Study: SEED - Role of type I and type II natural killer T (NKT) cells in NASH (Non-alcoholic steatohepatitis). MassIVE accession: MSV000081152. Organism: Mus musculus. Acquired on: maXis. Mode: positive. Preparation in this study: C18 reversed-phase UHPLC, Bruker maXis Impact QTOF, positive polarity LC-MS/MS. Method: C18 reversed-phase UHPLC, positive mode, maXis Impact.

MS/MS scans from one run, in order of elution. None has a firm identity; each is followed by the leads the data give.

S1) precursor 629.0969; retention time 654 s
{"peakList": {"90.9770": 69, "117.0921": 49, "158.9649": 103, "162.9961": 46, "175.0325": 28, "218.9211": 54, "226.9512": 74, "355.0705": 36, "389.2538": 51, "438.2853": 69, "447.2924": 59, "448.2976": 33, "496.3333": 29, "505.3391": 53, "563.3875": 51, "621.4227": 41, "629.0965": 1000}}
Likely inorganic or metal-containing ion. A better scan would help confirm this. Confidence 0.74.

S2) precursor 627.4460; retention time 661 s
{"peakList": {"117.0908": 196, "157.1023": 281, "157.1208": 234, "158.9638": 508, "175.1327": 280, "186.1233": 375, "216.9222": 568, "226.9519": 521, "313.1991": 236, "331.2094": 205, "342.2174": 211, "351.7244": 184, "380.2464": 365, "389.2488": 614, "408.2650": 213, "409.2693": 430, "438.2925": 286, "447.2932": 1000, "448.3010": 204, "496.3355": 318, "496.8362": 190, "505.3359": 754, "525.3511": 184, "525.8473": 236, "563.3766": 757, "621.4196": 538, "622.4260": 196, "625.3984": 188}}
Low-mass fragments fit 117.0908 C6H13O2+.

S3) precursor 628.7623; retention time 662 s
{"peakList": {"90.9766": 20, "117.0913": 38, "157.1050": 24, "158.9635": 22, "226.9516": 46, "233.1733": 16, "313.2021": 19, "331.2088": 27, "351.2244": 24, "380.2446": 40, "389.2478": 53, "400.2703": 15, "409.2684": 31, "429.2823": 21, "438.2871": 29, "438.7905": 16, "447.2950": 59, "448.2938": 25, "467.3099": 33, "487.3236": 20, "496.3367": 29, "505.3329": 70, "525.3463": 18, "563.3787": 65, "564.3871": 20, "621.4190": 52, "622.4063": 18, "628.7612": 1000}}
Likely inorganic or metal-containing ion. A better scan would help confirm this. Confidence 0.78.

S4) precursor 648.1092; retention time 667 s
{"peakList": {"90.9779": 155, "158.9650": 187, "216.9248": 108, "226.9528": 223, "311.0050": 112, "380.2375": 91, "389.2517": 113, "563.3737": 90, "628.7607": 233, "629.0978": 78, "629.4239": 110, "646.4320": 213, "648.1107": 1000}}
Likely inorganic or metal-containing ion. A better scan would help confirm this. Confidence 0.78.

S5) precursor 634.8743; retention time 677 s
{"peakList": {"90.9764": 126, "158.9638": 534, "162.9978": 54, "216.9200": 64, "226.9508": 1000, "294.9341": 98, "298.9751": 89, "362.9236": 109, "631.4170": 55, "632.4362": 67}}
Likely inorganic or metal-containing ion. Confidence 0.80.

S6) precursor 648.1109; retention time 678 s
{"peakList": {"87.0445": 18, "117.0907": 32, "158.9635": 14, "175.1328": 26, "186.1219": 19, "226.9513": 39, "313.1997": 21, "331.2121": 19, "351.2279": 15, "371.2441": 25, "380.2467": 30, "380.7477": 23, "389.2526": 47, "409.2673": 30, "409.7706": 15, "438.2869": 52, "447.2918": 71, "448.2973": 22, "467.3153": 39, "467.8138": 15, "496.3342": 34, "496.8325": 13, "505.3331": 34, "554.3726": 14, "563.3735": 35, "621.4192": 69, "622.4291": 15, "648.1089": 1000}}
Likely inorganic or metal-containing ion. A better scan would help confirm this. Confidence 0.77.

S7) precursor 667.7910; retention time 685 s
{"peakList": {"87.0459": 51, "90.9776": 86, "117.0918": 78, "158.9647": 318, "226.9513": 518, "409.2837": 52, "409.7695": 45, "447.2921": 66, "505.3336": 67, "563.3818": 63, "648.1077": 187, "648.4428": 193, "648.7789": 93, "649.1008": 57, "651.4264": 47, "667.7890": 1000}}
Likely inorganic or metal-containing ion. A better scan would help confirm this. Confidence 0.78.

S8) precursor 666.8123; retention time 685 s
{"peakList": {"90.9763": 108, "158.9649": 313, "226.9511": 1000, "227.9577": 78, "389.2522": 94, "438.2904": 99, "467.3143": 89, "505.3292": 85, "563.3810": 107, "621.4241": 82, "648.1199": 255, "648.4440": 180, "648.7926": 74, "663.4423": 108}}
Likely inorganic or metal-containing ion. A better scan would help confirm this. Confidence 0.78.

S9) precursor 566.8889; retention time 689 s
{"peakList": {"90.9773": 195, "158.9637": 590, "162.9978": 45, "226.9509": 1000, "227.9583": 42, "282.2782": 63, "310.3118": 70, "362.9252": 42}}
Likely inorganic or metal-containing ion. Confidence 0.80.

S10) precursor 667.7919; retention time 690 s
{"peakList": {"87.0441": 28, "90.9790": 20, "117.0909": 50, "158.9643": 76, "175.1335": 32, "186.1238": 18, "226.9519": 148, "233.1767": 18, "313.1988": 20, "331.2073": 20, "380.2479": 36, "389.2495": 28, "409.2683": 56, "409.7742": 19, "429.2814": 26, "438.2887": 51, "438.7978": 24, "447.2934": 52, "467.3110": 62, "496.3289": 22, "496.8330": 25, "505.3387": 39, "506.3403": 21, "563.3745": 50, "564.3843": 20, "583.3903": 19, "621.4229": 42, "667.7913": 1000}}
Likely inorganic or metal-containing ion. A better scan would help confirm this. Confidence 0.76.

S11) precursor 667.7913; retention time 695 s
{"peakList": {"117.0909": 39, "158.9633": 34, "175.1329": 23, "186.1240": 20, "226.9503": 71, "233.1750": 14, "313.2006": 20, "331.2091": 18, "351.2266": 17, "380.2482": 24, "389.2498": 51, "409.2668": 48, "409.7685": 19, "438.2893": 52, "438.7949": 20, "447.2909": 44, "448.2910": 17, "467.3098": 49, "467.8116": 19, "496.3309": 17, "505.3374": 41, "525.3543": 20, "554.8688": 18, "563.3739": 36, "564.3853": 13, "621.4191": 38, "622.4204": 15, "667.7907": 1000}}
Likely inorganic or metal-containing ion. A better scan would help confirm this. Confidence 0.78.

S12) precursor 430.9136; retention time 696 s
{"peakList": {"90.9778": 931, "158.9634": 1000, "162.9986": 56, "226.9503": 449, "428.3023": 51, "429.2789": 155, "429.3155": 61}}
Likely salt cluster ion: C6H6O12Na7+. Confidence 0.84.

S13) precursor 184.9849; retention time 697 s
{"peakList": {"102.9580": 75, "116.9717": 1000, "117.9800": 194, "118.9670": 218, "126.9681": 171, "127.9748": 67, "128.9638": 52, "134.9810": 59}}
Likely inorganic or metal-containing ion. Confidence 0.80.

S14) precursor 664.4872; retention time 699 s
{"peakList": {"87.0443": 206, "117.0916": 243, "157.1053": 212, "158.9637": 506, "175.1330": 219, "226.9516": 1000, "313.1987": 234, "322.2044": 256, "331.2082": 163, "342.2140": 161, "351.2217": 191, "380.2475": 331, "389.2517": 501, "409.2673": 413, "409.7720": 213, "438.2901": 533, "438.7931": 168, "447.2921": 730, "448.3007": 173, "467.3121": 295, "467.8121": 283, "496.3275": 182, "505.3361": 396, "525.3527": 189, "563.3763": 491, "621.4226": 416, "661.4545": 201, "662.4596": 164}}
Low-mass fragments fit 117.0916 C6H13O2+, 87.0443 C4H7O2+.

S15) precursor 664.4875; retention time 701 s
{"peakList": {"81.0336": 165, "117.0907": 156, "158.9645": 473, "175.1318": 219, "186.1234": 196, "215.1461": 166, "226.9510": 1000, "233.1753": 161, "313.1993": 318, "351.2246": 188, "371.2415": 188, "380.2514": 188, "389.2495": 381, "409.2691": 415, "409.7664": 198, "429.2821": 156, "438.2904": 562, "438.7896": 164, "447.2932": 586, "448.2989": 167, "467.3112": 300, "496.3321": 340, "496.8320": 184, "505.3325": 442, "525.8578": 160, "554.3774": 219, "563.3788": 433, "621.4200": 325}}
Low-mass fragments fit 117.0907 C6H13O2+, 81.0336 C5H5O+.
